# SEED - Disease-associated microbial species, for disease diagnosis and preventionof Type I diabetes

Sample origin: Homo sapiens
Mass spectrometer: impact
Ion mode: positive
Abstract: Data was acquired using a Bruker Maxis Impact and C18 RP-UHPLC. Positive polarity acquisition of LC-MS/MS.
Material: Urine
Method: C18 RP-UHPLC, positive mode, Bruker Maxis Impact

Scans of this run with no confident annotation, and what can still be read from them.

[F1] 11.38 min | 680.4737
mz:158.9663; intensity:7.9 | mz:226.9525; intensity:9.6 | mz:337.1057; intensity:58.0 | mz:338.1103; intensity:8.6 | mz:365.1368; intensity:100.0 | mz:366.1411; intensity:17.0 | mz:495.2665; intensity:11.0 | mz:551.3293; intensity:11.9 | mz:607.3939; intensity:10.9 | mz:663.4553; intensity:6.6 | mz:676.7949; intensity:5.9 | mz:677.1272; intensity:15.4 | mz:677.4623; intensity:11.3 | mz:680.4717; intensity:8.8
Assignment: Best ion formula, uncertain: C42H67NO4P+. Another ion of the same compound would help confirm this. Some main peaks are unassigned, so the spectrum may be mixed.

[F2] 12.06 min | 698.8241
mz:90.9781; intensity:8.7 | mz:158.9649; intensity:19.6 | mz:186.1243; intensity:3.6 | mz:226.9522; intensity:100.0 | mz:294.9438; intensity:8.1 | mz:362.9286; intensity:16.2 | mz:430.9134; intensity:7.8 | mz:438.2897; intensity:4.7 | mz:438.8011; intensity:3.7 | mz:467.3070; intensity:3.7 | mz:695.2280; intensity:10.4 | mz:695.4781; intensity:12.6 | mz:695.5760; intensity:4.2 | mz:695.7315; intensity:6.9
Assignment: Likely inorganic or metal-containing ion.

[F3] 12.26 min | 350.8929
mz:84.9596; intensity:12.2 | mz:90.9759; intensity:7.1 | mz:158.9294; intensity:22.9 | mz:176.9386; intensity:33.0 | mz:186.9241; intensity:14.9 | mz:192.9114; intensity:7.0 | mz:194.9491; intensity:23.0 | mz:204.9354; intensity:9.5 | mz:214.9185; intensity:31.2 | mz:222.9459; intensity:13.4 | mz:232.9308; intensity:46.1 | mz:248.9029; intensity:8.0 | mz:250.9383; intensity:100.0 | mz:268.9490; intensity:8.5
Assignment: Likely inorganic or metal-containing ion.
